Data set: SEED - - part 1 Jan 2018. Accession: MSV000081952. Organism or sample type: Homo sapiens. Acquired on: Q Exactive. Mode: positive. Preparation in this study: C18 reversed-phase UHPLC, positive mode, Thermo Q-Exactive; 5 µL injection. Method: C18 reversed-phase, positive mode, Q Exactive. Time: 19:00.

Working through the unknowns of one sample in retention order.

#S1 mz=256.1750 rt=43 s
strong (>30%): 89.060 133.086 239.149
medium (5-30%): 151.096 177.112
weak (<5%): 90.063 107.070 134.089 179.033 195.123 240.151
Likely pentaethylene glycol, OCCOCCOCCOCCOCCO or a close isomer (C10H22O6, [M+NH4]+).
Assigned peaks: 89.060 C4H9O2+ | 133.086 C6H13O3+ | 151.096 C6H15O4+ | 177.112 C8H17O4+ | 239.149 C10H23O6+
Possible structures for C10H22O6 [M+NH4]+ (probability): pentaethylene glycol, OCCOCCOCCOCCOCCO (46%) | something else (54%)

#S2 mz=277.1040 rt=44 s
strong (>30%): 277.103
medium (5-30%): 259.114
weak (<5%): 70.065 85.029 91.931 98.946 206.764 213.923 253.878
By mass alone: 85.029 C4H5O2+, 70.065 C4H8N+. No confident formula. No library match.

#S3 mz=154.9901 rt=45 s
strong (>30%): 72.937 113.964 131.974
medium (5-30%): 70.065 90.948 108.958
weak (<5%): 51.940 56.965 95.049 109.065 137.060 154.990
Likely inorganic or metal-containing ion.

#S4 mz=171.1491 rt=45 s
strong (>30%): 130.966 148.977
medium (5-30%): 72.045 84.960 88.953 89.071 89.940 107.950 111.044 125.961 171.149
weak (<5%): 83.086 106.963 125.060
Tentative composition C9H19N2O+. Some main peaks are unassigned, so the spectrum may be mixed.

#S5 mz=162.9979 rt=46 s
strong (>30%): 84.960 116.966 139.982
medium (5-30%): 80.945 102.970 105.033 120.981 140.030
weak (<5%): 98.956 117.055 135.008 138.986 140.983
Likely inorganic or metal-containing ion. A better scan would help confirm this.

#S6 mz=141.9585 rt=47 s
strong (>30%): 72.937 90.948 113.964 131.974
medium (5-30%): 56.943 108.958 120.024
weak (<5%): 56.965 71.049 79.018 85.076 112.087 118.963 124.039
Likely inorganic or metal-containing ion.

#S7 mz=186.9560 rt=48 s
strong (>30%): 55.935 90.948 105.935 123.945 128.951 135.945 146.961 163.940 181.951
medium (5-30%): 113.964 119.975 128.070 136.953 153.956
Likely inorganic or metal-containing ion.

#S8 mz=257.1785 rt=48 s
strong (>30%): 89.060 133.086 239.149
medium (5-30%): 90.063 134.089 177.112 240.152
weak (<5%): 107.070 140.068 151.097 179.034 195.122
[M+NH4]+ of C10H22O6, probably pentaethylene glycol, OCCOCCOCCOCCOCCO. The selected precursor is its M+1 isotope peak.

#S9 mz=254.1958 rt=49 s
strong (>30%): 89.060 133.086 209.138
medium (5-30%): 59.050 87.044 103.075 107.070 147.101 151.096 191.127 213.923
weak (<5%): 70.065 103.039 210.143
Likely formula C11H24O5 ([M+NH4]+, ion C11H28NO5+).
Assigned peaks: 59.050 C3H7O+ | 87.044 C4H7O2+ | 89.060 C4H9O2+ | 103.075 C5H11O2+ | 107.070 C4H11O3+ | 133.086 C6H13O3+ | 151.096 C6H15O4+ | 191.127 C9H19O4+ | 209.138 C9H21O5+
Possible structures for C11H24O5 [M+NH4]+ (probability): 2-[2-[2-(1-ethoxypropan-2-yloxy)ethoxy]ethoxy]ethanol, CCOCC(C)OCCOCCOCCO (15%) | CCOC(C)COCCOCCOCCO (in silico) (7%) | something else (78%)

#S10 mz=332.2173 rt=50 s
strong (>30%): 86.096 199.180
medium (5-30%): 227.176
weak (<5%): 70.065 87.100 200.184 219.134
Likely formula C15H29N3O5 ([M+H]+, ion C15H30N3O5+). Likely class: Polypeptides.
Assigned peaks: 86.096 C5H12N+ | 199.180 C11H23N2O+ | 227.176 C12H23N2O2+
Possible structures for C15H29N3O5 [M+H]+ (probability): Ile-Ile-Ser, CCC(C)C(N)C(=O)NC(C(=O)NC(CO)C(=O)O)C(C)CC (9%) | Ile-Leu-Ser, CCC(C)C(N)C(=O)NC(CC(C)C)C(=O)NC(CO)C(=O)O (8%) | Leu-Ile-Ser, CCC(C)C(NC(=O)C(N)CC(C)C)C(=O)NC(CO)C(=O)O (7%) | Leu-Leu-Ser, CC(C)CC(N)C(=O)NC(CC(C)C)C(=O)NC(CO)C(=O)O (5%) | something else (71%)

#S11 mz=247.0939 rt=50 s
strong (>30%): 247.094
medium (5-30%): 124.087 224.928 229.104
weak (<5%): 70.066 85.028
By mass alone: 124.087 C6H10N3+, 85.028 C4H5O2+, 70.066 C4H8N+. No confident formula. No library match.

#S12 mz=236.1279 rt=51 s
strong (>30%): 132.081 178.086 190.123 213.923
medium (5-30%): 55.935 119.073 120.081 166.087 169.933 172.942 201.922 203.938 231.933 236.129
Tentatively 2-(3-oxobutylamino)-3-phenylpropanoic acid, CC(=O)CCNC(Cc1ccccc1)C(=O)O (C13H17NO3, [M+H]+).
Assigned peaks: 120.081 C8H10N+ | 132.081 C9H10N+ | 166.087 C9H12NO2+ | 178.086 C10H12NO2+ | 190.123 C12H16NO+ | 236.129 precursor
Possible structures for C13H17NO3 [M+H]+ (probability): 2-(3-oxobutylamino)-3-phenylpropanoic acid, CC(=O)CCNC(Cc1ccccc1)C(=O)O (63%) | something else (37%)

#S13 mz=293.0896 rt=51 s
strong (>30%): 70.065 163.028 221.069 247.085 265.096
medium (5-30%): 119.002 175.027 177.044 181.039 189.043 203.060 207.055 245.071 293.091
Losses from the precursor: CO to 265.096, CH2O2 to 247.085. By mass alone: 70.065 C4H8N+. No confident formula. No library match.

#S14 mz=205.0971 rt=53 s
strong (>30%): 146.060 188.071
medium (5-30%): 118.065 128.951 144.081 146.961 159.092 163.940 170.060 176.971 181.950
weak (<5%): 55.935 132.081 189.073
[M+H]+ of C11H12N2O2, probably Tryptophan, NC(Cc1c[nH]c2ccccc12)C(=O)O.
Assigned peaks: 118.065 C8H8N+ (*c1c[nH]c2ccccc12) | 144.081 C10H10N+ | 146.060 C9H8NO+ | 159.092 C10H11N2+ tryptophan immonium | 170.060 C11H8NO+ | 188.071 C11H10NO2+
Possible structures for C11H12N2O2 [M+H]+ (probability): Tryptophan, NC(Cc1c[nH]c2ccccc12)C(=O)O (82%) | something else (18%)

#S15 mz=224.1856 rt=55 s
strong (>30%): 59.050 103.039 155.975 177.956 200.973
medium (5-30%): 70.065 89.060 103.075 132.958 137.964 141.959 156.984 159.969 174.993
Tentative composition C10H26NO4+. This spectrum alone may not be enough to confirm it. Some main peaks are unassigned, so the spectrum may be mixed.

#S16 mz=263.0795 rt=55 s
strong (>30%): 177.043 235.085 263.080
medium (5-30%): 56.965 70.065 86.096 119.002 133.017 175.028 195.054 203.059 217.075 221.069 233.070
Likely metal adduct ion.

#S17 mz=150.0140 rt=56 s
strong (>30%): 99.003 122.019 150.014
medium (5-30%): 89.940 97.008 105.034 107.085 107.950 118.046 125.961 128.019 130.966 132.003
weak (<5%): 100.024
Losses from the precursor: H2O to 132.003, CO to 122.019. No confident formula. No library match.

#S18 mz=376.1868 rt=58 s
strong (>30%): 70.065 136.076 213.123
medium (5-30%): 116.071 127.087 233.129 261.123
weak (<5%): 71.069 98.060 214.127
Likely Tyr-Pro-Pro, NC(Cc1ccc(O)cc1)C(=O)N1CCCC1C(=O)N1CCCC1C(=O)O or a close isomer (C19H25N3O5, [M+H]+).
Assigned peaks: 70.065 C4H8N+ | 116.071 C5H10NO2+ | 127.087 C6H11N2O+ | 136.076 C8H10NO+ | 213.123 C10H17N2O3+ | 233.129 C13H17N2O2+ | 261.123 C14H17N2O3+
Possible structures for C19H25N3O5 [M+H]+ (probability): Tyr-Pro-Pro, NC(Cc1ccc(O)cc1)C(=O)N1CCCC1C(=O)N1CCCC1C(=O)O (75%) | something else (25%)

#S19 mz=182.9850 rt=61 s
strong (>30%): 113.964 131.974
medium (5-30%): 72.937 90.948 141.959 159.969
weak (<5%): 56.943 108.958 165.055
Likely inorganic or metal-containing ion.

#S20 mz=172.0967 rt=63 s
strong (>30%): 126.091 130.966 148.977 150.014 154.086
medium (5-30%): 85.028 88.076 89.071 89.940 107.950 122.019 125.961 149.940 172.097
Likely formula C8H13NO3 ([M+H]+, ion C8H14NO3+). Some main peaks are unassigned, so the spectrum may be mixed.

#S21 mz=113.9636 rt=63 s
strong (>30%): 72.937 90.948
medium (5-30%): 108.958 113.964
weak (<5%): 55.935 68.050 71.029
Reads as iron adduct ion (FeC2H4NO+).

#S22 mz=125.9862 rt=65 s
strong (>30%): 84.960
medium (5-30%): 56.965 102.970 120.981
Reads as calcium adduct ion (CaC3H4NO2+).

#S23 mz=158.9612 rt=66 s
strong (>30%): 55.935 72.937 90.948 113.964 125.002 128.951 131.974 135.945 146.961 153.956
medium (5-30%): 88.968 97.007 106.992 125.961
Likely inorganic or metal-containing ion.

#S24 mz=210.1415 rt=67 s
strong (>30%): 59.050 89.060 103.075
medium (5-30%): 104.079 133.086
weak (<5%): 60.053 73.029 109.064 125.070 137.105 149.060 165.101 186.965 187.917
[M+H]+ of C9H20O5, probably COCCOCCOCCOCCO. The selected precursor is its M+1 isotope peak.

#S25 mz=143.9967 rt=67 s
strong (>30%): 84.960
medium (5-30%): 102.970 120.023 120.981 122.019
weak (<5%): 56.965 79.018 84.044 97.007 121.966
Likely inorganic or metal-containing ion.

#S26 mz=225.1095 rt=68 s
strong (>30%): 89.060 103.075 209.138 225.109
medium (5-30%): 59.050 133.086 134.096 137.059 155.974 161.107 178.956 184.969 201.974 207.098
Tentative composition C10H18NaO4+. This spectrum alone may not be enough to confirm it.
Assigned peaks: 59.050 C3H7O+ | 89.060 C4H9O2+ | 103.075 C5H11O2+ | 133.086 C6H13O3+ | 137.059 C8H9O2+ | 207.098 C10H16NaO3+ | 225.109 precursor

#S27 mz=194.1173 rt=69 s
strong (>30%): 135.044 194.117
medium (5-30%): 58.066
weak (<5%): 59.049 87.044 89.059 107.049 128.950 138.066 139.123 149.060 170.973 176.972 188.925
Tentatively (4-carboxyphenyl)methyl-trimethylazanium, C[N+](C)(C)Cc1ccc(C(=O)O)cc1 (C11H16NO2, [M]+).
Assigned peaks: 58.066 C3H8N+ | 107.049 C7H7O+ | 135.044 C8H7O2+ | 149.060 C9H9O2+ | 194.117 precursor
Possible structures for C11H16NO2 [M]+ (probability): (4-carboxyphenyl)methyl-trimethylazanium, C[N+](C)(C)Cc1ccc(C(=O)O)cc1 (54%) | (3-carboxyphenyl)methyl-trimethylazanium, C[N+](C)(C)Cc1cccc(C(=O)O)c1 (6%) | something else (40%)

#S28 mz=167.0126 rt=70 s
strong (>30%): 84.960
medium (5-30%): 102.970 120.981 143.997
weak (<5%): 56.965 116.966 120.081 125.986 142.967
Likely inorganic or metal-containing ion.

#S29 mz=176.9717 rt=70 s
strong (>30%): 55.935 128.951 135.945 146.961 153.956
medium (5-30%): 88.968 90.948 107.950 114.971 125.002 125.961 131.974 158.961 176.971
Likely inorganic or metal-containing ion.
